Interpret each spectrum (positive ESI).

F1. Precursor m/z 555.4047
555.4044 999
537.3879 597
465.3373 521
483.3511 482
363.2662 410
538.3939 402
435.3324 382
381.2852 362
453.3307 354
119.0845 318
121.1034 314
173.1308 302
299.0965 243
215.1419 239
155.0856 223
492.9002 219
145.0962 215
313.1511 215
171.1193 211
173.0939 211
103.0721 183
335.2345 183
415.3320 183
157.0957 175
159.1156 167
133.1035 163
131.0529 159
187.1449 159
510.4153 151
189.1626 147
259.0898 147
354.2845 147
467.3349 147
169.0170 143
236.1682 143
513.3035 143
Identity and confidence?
Tentative composition C35H55O5+. Some main peaks are unassigned, so the spectrum may be mixed. Retention 568 s.

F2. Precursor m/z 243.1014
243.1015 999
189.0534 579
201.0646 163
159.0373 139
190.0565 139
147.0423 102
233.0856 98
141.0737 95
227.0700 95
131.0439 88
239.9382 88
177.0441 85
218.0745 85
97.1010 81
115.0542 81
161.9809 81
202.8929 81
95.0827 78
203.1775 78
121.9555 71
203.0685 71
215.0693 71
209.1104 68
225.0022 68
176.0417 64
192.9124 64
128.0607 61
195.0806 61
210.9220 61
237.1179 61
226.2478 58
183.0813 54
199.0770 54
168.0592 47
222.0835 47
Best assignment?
Tentative composition C15H15O3+. Retention 575 s.

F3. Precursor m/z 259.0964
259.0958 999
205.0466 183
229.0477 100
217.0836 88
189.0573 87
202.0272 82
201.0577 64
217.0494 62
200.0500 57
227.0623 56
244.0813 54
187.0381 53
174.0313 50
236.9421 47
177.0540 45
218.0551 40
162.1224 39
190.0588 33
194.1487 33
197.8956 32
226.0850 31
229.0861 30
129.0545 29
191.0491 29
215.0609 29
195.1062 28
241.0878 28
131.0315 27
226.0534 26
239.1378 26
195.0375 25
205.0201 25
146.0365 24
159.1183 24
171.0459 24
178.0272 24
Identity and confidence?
Tentative composition C15H15O4+. Retention 563 s.

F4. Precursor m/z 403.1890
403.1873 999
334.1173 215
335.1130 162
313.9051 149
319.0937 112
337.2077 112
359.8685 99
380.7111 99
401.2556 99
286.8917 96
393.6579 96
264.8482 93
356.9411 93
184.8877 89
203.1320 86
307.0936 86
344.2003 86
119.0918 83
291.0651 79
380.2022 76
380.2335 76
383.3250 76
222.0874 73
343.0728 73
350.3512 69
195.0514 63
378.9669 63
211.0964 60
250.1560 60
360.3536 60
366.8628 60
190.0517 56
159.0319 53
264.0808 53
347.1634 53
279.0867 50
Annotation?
Tentative composition C24H28NaO4+. This scan alone may not settle the call. Retention 572 s.

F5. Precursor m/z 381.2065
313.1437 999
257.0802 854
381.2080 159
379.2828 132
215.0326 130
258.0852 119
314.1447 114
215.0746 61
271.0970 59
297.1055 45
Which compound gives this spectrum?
Ion C24H29O4+, likely [M+H]+ of C24H28O4; structure open. Likely class: Coumarins and derivatives. Confidence 0.83. Retention 569 s.
Ranked candidates for C24H28O4 [M+H]+: Ponfolin, C=CC(C)(C)Oc1c2c(c(C(C)(C)C=C)c3oc(=O)ccc13)OC(C)(C)C=C2 48% | Clausarin, C=CC(C)(C)c1cc2c(O)c3c(c(C(C)(C)C=C)c2oc1=O)OC(C)(C)C=C3 6% | something else 46%
Fragment ions: 381.2080: C24H29O4+ (precursor) | 313.1437: C19H21O4+ (loss of C5H8) | 271.0970: C16H15O4+ (loss of C8H14) | 257.0802: C15H13O4+ (loss of C9H16) | 215.0326: C12H7O4+ (loss of C12H22)

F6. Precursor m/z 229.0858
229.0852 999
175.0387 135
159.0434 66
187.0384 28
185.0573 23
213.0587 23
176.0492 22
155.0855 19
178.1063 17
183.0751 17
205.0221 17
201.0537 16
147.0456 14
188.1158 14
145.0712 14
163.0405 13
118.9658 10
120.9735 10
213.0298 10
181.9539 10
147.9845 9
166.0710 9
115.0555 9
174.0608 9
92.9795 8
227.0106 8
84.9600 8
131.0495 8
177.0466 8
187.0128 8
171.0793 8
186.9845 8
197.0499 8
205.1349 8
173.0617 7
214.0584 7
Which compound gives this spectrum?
Composition C14H13O3+; not identified further. Likely class: Coumarins and derivatives. Confidence 1.00. Retention 578 s.
Ranked candidates: Marmesin, CC(C)(O)C1Cc2cc3ccc(=O)oc3cc2O1 as [M+H-H2O]+ 25% | 2-prop-1-en-2-yl-2,3-dihydrofuro[2,3-g]chromen-6-one, C=C(C)C1Cc2cc3oc(=O)ccc3cc2O1 as [M+H]+ 9% | CC1(C)Oc2ccc3ccc(=O)oc3c2CC1O as [M+H-H2O]+ 7% | something else 59%
Fragment ions: 229.0852: C14H13O3+ (precursor) | 201.0537: C12H9O3+ (loss of C2H4) | 187.0384: C11H7O3+ (loss of C3H6) | 175.0387: C10H7O3+ (loss of C4H6) | 171.0793: C12H11O+ (loss of C2H2O2) | 159.0434: C10H7O2+ (loss of C4H6O) | 155.0855: C12H11+ (loss of C2H2O3) | 131.0495: C9H7O+ (loss of C5H6O2)

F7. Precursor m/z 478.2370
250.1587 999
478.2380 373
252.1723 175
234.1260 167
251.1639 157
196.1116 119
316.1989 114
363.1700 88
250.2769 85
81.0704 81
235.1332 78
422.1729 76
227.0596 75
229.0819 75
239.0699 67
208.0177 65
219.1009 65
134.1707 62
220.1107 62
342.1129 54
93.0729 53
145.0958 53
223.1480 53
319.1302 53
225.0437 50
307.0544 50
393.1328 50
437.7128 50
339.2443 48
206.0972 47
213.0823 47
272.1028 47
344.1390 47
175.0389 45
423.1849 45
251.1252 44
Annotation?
Low-mass fragments fit 145.0958 C6H13N2O2+, 81.0704 C6H9+. No confident formula. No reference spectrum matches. Retention 564 s.

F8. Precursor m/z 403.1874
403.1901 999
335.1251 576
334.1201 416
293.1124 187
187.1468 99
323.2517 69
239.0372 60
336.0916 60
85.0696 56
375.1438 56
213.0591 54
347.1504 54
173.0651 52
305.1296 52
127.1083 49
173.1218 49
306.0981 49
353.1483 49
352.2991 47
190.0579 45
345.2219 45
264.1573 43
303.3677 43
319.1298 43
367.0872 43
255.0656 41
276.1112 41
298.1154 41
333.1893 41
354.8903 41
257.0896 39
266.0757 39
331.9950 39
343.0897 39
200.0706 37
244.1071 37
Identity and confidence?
Neutral losses: C5H8 to 335.1251. No confident formula. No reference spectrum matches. Retention 568 s.

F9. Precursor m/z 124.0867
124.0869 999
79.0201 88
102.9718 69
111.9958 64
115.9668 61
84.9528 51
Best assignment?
Tentative composition C6H10N3+. Retention 571 s.

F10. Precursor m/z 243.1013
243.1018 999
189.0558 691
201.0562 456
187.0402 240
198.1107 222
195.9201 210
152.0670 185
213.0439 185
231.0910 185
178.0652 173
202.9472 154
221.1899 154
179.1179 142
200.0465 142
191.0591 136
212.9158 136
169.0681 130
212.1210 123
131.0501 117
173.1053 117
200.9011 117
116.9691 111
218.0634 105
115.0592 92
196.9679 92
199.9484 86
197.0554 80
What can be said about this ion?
Composition C15H15O3+; not identified further. This scan alone may not settle the call. Retention 581 s.

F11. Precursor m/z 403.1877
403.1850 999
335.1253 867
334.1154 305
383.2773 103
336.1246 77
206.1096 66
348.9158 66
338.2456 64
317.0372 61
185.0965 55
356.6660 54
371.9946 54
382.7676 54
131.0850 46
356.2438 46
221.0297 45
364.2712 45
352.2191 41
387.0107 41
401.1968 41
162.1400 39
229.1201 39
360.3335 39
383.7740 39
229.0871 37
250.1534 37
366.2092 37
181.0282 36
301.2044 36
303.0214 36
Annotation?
Tentative composition C24H28NaO4+. Confidence 0.77. Retention 564 s.
Ranked candidates for C24H28O4 [M+Na]+: Ponfolin, C=CC(C)(C)Oc1c2c(c(C(C)(C)C=C)c3oc(=O)ccc13)OC(C)(C)C=C2 18% | something else 82%
Fragment ions: 403.1850: C24H28NaO4+ (precursor) | 335.1253: C19H20NaO4+ (loss of C5H8) | 334.1154: C19H19NaO4+• | 229.1201: C13H18NaO2+ (loss of C11H10O2) | 185.0965: C13H13O+ | 131.0850: C10H11+

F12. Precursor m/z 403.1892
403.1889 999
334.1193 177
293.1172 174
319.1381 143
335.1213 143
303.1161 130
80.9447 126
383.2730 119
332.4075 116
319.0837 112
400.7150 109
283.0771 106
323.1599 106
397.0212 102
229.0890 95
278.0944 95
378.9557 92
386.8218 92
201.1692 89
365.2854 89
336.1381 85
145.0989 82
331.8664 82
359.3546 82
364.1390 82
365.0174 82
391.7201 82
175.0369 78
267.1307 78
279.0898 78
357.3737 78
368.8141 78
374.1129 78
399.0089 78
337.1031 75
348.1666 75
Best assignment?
Tentative composition C24H28NaO4+. This scan alone may not settle the call. Retention 571 s.

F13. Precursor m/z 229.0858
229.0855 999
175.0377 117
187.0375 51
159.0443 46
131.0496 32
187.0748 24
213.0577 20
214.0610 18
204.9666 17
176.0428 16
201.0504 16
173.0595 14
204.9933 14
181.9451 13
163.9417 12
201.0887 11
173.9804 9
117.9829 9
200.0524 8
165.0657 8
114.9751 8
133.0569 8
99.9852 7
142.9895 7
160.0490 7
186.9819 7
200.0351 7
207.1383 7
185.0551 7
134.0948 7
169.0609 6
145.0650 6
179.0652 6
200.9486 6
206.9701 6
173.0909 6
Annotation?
Ion C14H13O3+, likely [M+H]+ of C14H12O3; structure open. This scan alone may not settle the call. Confidence 0.73. Retention 576 s.
Fragment ions: 229.0855: C14H13O3+ (precursor) | 214.0610: C13H10O3+• | 187.0748: C12H11O2+ (loss of C2H2O) | 187.0375: C11H7O3+ (loss of C3H6) | 175.0377: C10H7O3+ (loss of C4H6) | 173.0595: C11H9O2+ (loss of C3H4O) | 159.0443: C10H7O2+ (loss of C4H6O) | 145.0650: C10H9O+ (loss of C4H4O2) | 131.0496: C9H7O+ (loss of C5H6O2)

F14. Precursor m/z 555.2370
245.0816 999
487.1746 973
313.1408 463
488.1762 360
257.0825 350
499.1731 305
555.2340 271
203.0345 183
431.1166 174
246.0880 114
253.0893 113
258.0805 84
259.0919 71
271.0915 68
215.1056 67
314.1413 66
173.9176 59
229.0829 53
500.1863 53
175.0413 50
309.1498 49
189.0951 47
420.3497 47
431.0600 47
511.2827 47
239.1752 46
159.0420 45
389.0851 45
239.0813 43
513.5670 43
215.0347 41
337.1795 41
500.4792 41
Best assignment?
Tentative composition C34H35O7+. Another ion of the same compound would help confirm this. Retention 577 s.

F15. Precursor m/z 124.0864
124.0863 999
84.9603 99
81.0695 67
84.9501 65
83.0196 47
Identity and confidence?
Ion C6H10N3+, likely [M+H]+ of C6H9N3; structure open. Retention 569 s.

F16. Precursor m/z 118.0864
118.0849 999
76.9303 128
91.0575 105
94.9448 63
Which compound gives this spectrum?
Tentative composition C5H12NO2+. This scan alone may not settle the call. Retention 571 s.

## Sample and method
Sample origin: Citrus sinensis
Instrument: maXis 4G
Preparation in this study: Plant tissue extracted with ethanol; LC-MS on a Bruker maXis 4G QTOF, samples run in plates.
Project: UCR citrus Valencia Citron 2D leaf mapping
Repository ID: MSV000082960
